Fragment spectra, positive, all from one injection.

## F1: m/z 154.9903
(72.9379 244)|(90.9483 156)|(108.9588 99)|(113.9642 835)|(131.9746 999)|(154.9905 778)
Reads as inorganic or metal-containing ion. Confidence 0.80. Eluted at 15.8 min.

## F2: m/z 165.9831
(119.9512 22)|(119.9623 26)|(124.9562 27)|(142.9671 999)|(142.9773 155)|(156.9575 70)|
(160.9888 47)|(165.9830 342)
Reads as inorganic or metal-containing ion. Confidence 0.80. Eluted at 16.3 min.

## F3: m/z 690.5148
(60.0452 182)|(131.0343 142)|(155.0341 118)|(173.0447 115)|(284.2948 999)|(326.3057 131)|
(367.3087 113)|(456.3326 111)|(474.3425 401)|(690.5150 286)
Ion formula C37H72NO10+; adduct and structure open. A better scan would help confirm this. Eluted at 15.8 min.

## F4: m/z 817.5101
(230.9934 33)|(249.0040 25)|(303.3291 62)|(303.3509 27)|(313.2739 38)|(335.2562 27)|
(353.2664 188) [C19H38NaO4+]|(579.2808 115)|(591.4958 999)|(817.5106 103) [C41H78NaO12S+ precursor]
A weak lead: SQDG 32:0, C41H78O12S, [M+Na]+. Confidence 0.69. Eluted at 15.8 min.

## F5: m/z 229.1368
(153.1388 56) [C9H17N2+]|(205.9986 72)|(211.1263 999) [C11H19N2S+]|(229.1367 551) [C11H21N2OS+ precursor]
Likely formula C11H20N2OS ([M+H]+, ion C11H21N2OS+). Confidence 0.88. Eluted at 15.9 min.
Ranked candidates for C11H20N2OS [M+H]+: 1-[2-[propan-2-yl(propyl)amino]-1,3-thiazol-4-yl]ethanol, CCCN(c1nc(C(C)O)cs1)C(C)C, p=16%; none of these, p=84%

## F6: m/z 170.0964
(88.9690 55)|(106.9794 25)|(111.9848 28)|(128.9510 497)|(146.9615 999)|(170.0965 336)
Ion formula probably C12H12N+. Some main peaks are unassigned, so the spectrum may be mixed. Eluted at 16.3 min.

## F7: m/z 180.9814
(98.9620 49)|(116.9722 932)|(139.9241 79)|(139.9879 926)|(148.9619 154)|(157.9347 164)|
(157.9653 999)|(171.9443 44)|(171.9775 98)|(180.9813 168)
Reads as inorganic or metal-containing ion. Confidence 0.80. Eluted at 16.6 min.

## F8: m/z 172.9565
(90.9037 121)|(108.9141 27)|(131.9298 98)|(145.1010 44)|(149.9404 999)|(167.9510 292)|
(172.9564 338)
Reads as inorganic or metal-containing ion. Confidence 0.80. Eluted at 16.3 min.

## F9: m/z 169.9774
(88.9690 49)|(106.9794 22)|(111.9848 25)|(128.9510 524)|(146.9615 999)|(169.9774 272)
Reads as inorganic or metal-containing ion. Confidence 0.80. Eluted at 16.3 min.

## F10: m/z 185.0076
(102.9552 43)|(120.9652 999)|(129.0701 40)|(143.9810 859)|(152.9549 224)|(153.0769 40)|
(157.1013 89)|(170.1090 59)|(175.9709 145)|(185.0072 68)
Reads as inorganic or metal-containing ion. Confidence 0.80. Eluted at 16.1 min.

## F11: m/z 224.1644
(58.0660 151) [C3H8N+]|(60.0815 84) [C3H10N+]|(79.0550 137) [C6H7+]|(91.8977 51)|(93.0705 378) [C7H9+]|(121.0651 334) [C8H9O+]|
(133.1016 197) [C10H13+]|(165.0548 999)|(170.0688 47)|(224.1628 505) [C13H22NO2+ precursor]
Ion formula probably C13H22NO2+. Confidence 0.87. Eluted at 15.9 min.

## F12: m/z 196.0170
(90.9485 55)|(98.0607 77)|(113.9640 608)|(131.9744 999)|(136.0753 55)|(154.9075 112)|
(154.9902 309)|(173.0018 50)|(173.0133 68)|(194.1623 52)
Reads as inorganic or metal-containing ion. Confidence 0.80. Eluted at 16.5 min.

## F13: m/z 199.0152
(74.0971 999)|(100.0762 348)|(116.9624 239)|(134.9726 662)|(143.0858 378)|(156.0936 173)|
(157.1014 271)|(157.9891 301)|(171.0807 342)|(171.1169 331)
Unassigned. Eluted at 16.2 min.

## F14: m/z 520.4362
(57.0707 87) [C4H9+]|(67.9400 39)|(91.0121 39)|(149.0598 99) [C9H9O2+]|(177.0547 999) [C10H9O3+]|(195.0654 72) [C10H11O4+]|
(213.0758 196)|(233.1170 188)|(303.3259 159)|(303.3483 192)
Likely formula C32H54O4 ([M+NH4]+, ion C32H58NO4+). A better scan would help confirm this. Confidence 0.92. Eluted at 15.7 min.

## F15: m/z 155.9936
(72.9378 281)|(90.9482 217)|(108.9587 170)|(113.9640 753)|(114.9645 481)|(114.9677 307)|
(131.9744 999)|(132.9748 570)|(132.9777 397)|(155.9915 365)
Reads as inorganic or metal-containing ion. Confidence 0.80. Eluted at 16.3 min.

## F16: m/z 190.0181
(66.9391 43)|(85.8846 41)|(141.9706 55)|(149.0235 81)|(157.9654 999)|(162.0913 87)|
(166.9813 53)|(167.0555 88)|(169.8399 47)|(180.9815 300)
Reads as inorganic or metal-containing ion. Confidence 0.80. Eluted at 16.6 min.

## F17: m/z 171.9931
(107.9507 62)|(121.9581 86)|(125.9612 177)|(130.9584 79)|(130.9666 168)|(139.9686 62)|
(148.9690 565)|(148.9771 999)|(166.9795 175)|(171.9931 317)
Reads as inorganic or metal-containing ion. Confidence 0.80. Eluted at 16.3 min.

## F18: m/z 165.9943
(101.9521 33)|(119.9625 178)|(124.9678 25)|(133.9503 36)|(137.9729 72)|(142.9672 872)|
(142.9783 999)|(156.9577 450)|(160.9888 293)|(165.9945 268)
Reads as inorganic or metal-containing ion. Confidence 0.80. Eluted at 16.7 min.

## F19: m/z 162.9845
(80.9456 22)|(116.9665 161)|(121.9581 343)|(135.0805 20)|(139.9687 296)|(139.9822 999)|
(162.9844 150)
Reads as inorganic or metal-containing ion. Confidence 0.80. Eluted at 16.3 min.

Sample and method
Instrument: Orbitrap QExactive HF
Preparation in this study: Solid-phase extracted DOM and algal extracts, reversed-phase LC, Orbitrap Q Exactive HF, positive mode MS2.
Run type: standard
Material: Suwannee River NOM reference standard
Study: DOM Interlab-LCMS 2021 - lab15
Keywords: DOM, Interlab Study
